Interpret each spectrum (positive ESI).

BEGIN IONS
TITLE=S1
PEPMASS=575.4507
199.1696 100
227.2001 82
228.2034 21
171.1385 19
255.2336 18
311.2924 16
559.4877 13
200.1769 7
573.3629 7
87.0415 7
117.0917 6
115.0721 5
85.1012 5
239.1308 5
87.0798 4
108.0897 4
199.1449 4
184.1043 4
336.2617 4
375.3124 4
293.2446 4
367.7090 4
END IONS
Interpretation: The ion is C32H63O8+. This scan alone may not settle the call. RT = 520 s

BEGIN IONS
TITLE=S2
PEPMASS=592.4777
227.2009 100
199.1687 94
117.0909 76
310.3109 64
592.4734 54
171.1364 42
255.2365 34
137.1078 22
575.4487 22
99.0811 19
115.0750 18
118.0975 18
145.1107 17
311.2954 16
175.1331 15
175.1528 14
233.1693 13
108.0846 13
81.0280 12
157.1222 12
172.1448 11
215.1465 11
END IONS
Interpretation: Tentative composition C32H66NO8+. This scan alone may not settle the call. RT = 520 s

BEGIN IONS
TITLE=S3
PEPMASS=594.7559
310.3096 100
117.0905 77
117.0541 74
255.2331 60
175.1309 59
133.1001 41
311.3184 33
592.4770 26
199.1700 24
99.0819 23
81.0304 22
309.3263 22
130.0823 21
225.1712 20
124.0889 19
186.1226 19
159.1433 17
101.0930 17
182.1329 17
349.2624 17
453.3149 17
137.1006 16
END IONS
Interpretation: Low-mass fragments fit 133.1001 C10H13+, 117.0905 C6H13O2+, 117.0541 C5H9O3+. RT = 522 s

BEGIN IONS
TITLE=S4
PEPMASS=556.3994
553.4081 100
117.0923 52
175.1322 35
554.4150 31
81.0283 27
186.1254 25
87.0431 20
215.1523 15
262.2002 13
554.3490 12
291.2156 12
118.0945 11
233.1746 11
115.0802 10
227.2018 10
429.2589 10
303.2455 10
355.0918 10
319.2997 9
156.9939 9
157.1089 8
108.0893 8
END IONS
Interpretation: Tentative composition C34H54NO5+. This scan alone may not settle the call. RT = 523 s

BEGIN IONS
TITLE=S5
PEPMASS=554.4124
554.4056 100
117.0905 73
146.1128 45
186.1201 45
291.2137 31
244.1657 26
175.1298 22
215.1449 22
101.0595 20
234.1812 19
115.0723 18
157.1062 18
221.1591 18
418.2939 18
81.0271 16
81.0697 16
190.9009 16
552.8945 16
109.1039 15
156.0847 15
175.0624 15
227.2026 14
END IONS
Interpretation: Low-mass fragments fit 101.0595 C5H9O2+, 81.0697 C6H9+. RT = 523 s

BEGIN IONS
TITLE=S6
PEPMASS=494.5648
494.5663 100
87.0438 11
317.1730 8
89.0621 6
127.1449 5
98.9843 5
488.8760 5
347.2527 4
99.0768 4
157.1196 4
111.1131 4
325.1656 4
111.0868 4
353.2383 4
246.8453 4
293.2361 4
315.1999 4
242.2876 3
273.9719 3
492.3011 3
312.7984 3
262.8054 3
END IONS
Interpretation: Tentative composition C34H72N+. This scan alone may not settle the call. RT = 523 s

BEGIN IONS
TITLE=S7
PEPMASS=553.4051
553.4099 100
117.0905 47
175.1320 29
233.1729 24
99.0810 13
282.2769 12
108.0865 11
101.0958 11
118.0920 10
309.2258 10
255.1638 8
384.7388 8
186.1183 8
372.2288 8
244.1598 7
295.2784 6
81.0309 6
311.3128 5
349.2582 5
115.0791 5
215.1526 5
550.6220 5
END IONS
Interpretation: Low-mass fragments fit 117.0905 C6H13O2+, 101.0958 C6H13O+. RT = 526 s

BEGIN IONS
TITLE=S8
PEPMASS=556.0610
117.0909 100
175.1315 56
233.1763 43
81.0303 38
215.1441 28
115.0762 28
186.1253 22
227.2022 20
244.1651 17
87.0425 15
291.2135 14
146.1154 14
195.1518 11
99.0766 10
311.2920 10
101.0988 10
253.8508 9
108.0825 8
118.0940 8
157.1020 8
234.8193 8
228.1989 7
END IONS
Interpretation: Low-mass fragments fit 117.0909 C6H13O2+, 87.0425 C4H7O2+. RT = 528 s

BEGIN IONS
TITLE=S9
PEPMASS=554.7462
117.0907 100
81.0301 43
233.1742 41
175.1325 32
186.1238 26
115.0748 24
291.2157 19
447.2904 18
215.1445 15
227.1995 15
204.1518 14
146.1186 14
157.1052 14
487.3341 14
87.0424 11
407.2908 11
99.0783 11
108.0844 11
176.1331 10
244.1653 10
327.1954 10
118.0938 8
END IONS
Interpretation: Low-mass fragments fit 117.0907 C6H13O2+. RT = 528 s

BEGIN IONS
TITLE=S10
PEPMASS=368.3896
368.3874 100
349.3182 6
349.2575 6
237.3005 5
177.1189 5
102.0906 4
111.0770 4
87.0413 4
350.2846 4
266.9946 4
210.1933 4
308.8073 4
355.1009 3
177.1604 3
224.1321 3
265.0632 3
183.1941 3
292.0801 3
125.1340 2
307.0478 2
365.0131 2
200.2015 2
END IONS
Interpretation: Tentative composition C24H50NO+. This scan alone may not settle the call. RT = 530 s

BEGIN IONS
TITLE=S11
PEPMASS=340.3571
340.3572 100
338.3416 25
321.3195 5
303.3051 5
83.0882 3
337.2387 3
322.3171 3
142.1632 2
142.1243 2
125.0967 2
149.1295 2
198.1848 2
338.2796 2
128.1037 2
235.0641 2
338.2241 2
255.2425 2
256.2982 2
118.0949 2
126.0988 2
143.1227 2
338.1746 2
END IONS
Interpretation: Tentative composition C22H46NO+. RT = 534 s

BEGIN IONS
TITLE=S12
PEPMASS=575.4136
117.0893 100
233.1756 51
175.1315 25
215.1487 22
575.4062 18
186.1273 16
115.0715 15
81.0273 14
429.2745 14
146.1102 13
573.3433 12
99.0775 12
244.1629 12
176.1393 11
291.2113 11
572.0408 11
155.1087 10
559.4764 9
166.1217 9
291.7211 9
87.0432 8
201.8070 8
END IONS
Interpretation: Low-mass fragments fit 87.0432 C4H7O2+. RT = 534 s

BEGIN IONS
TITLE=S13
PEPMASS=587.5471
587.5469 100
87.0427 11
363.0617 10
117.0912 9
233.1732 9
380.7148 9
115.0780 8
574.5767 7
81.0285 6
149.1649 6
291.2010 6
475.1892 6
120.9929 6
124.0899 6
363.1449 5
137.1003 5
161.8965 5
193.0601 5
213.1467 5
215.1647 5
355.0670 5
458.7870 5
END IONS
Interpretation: The ion is C36H72N2NaO2+. Another ion of the same compound would help confirm this. RT = 537 s

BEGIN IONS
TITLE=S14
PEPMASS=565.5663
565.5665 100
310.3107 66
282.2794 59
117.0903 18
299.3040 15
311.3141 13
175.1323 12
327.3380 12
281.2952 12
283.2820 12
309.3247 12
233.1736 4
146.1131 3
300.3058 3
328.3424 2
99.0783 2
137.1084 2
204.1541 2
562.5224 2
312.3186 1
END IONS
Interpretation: Tentative composition C36H73N2O2+. This scan alone may not settle the call. RT = 537 s

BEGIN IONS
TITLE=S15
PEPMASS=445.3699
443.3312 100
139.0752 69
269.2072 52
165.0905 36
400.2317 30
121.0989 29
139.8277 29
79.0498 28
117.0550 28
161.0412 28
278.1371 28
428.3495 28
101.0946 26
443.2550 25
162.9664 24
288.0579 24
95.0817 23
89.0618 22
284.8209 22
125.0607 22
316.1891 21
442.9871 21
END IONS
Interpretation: The ion is C29H49O3+. This scan alone may not settle the call. RT = 540 s

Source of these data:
Sample origin: Homo sapiens
Mass spectrometer: maXis
Study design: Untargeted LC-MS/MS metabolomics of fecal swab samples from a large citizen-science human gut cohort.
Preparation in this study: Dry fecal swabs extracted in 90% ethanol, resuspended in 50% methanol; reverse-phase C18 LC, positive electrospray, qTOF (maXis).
Material: feces
Extract: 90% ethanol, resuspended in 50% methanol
Clinical group: unhealthy (not otherwise specified)
Dataset: AmericanGut3K dataset
